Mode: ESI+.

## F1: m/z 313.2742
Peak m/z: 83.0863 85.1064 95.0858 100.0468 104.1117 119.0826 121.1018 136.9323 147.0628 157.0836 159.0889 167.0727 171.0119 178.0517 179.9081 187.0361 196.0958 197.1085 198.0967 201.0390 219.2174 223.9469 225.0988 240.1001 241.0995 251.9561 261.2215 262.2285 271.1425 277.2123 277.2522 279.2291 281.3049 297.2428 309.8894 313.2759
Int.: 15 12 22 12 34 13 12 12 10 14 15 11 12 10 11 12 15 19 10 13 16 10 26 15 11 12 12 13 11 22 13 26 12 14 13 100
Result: Ion formula probably C19H37O3+. Some main peaks are unassigned, so the spectrum may be mixed. RT 8.6 min.

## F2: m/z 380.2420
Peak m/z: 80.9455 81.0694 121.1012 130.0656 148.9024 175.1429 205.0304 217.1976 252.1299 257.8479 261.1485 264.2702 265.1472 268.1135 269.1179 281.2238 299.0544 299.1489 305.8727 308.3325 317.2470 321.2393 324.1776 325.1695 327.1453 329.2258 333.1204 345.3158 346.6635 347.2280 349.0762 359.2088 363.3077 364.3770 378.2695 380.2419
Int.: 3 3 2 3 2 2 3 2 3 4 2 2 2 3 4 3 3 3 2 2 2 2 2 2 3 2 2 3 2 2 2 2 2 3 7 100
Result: Ion formula probably C19H35NNaO5+. This ion alone may not settle the call. RT 8.6 min.

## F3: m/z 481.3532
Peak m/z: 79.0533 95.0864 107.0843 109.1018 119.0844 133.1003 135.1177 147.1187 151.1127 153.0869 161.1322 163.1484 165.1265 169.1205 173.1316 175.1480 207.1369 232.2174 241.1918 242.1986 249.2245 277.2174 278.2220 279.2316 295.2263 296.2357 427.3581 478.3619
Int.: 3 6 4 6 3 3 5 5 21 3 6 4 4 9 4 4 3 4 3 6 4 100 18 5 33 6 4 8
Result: Fragments with one fitting formula: 151.1127 C10H15O+, 109.1018 C8H13+, 95.0864 C7H11+. RT 10.3 min.

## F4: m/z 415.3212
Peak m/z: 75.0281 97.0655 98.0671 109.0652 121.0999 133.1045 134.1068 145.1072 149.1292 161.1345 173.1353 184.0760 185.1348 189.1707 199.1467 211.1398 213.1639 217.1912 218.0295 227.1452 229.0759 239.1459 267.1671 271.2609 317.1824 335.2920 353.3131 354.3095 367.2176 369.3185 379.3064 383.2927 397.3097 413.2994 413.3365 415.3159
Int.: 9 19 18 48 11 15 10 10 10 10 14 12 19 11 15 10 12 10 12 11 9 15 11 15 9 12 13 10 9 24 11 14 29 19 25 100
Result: Mass differences fit H2O to 397.3097. Fragments with one fitting formula: 97.0655 C6H9O+. RT 9.6 min.

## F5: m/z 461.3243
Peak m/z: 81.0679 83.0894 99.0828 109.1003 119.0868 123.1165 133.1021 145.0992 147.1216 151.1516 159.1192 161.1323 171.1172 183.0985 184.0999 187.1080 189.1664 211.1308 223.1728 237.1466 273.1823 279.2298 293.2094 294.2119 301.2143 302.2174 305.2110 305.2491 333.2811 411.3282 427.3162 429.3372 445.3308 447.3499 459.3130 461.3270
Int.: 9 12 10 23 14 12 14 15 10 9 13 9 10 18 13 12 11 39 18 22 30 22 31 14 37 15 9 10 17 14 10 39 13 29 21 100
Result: Fragments with one fitting formula: 171.1172 C13H15+, 133.1021 C10H13+, 119.0868 C9H11+. RT 9.9 min.

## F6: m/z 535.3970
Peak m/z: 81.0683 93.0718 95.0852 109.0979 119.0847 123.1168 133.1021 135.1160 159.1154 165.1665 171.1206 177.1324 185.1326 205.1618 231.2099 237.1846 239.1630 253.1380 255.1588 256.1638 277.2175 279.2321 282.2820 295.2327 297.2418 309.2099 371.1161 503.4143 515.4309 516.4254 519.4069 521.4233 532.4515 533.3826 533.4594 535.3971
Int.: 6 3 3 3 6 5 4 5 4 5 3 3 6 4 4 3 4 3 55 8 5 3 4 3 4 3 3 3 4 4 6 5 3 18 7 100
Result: Fragments with one fitting formula: 133.1021 C10H13+, 123.1168 C9H15+, 95.0852 C7H11+. RT 10.9 min.

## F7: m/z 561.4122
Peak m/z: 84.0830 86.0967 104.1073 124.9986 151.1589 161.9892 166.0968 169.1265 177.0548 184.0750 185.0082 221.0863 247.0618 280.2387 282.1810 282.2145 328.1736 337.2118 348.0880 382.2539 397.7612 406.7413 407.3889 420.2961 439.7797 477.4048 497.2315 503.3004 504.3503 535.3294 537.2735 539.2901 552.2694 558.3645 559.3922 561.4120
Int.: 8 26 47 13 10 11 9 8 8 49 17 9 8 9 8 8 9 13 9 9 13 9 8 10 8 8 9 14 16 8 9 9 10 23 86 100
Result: Fragments with one fitting formula: 104.1073 C5H14NO+, 86.0967 C5H12N+. Often a marker: 104.1073 (choline); isomers are possible. RT 9.4 min.

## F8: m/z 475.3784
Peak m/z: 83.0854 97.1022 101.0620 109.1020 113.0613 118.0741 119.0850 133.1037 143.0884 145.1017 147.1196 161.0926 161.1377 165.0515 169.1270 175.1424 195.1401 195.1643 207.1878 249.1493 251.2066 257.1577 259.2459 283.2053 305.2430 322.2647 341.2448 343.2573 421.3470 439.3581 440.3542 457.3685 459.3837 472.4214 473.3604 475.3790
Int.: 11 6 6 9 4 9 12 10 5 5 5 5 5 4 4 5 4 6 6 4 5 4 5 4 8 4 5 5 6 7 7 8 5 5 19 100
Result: Ion formula probably C30H51O4+. RT 11.0 min.

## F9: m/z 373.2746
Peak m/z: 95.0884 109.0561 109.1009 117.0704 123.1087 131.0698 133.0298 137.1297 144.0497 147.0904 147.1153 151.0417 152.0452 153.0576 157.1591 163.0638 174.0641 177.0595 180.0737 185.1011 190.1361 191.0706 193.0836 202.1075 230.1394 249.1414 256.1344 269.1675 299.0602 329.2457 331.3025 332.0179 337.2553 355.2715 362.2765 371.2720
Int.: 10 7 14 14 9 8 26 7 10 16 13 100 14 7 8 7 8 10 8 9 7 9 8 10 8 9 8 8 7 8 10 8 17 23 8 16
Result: Likely formula C24H36O3 ([M+H]+, ion C24H37O3+). Some main peaks are unassigned, so the spectrum may be mixed. RT 8.9 min.

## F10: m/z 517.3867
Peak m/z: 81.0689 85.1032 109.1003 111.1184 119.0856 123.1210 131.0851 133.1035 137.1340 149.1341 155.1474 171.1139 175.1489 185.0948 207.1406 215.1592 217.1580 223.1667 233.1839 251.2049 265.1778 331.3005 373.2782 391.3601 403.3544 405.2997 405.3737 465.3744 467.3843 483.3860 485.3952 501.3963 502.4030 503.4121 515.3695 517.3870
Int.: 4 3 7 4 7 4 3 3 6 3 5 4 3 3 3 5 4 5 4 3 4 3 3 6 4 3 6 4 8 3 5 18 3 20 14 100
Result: Ion formula probably C30H54NaO5+. This ion alone may not settle the call. RT 11.1 min.

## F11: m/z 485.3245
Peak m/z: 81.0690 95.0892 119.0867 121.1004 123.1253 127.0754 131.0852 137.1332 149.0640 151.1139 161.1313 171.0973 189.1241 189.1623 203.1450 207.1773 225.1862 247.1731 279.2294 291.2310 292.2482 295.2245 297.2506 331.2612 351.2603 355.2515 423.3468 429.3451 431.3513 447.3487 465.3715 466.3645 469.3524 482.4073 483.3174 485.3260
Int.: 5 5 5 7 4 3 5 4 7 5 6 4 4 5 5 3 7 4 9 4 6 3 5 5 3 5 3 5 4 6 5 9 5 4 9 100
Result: Ion formula C28H46NaO5+; adduct and structure open. This ion alone may not settle the call. RT 9.3 min.

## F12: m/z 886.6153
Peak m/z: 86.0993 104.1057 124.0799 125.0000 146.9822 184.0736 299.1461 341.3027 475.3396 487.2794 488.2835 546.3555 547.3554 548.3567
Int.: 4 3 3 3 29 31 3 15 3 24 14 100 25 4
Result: Ion formula probably C48H89NO11P+. Confidence 0.57. RT 8.6 min.
Assigned peaks: 184.0736 = C5H15NO4P+ | 547.3554 = C31H49NO7+•

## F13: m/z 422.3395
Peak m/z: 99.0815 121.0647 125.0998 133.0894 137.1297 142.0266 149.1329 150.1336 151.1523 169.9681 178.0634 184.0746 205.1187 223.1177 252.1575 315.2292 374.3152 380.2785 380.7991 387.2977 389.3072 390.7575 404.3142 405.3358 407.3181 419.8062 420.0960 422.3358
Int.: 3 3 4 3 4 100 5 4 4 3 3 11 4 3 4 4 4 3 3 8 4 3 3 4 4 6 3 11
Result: Ranked ion formulas (unconfirmed): C22H49NO4P+ (score 0.13, explains 47%). RT 9.0 min.

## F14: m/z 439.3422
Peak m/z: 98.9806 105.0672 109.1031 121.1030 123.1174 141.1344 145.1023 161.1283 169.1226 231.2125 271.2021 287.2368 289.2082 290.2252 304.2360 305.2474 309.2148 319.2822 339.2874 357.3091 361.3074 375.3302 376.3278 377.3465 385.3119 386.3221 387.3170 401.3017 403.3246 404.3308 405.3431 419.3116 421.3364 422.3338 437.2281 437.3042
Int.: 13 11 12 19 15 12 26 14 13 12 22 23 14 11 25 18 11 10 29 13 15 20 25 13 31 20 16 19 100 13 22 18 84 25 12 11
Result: Ion formula probably C26H47O5+. RT 9.1 min.

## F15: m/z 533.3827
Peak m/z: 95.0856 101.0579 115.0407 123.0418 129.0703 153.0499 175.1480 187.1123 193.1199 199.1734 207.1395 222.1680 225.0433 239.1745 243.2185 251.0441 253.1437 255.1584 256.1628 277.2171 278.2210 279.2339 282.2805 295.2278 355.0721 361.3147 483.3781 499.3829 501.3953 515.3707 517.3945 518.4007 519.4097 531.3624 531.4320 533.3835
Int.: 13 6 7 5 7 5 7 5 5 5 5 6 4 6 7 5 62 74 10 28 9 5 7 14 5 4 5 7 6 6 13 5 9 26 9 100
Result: Fragments with one fitting formula: 129.0703 C10H9+, 95.0856 C7H11+. RT 10.6 min.

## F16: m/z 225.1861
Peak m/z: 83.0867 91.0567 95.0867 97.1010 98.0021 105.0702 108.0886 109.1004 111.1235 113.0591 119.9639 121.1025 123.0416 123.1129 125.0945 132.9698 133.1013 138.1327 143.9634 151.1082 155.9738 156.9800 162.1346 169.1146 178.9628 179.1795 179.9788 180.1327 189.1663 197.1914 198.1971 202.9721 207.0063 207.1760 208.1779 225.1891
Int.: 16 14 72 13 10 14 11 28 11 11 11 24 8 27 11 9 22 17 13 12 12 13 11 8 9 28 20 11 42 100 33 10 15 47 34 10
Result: Ion formula C14H25O2+; adduct and structure open. RT 11.0 min.

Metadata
Organism or sample type: Homo sapiens
Mass spectrometer: maXis 4G
Preparation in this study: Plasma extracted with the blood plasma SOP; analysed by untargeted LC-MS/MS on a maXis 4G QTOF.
Study design: Blood plasma from a twin cohort with healthy individuals and patients with liver cirrhosis (NAFLD), plus mouse samples from germ-free and specific-pathogen-free animals, profiled by untargeted LC-MS metabolomics. The design supports comparing cirrhosis with healthy plasma.
Sample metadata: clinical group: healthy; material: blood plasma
Project: Nobel twin study blood plasma
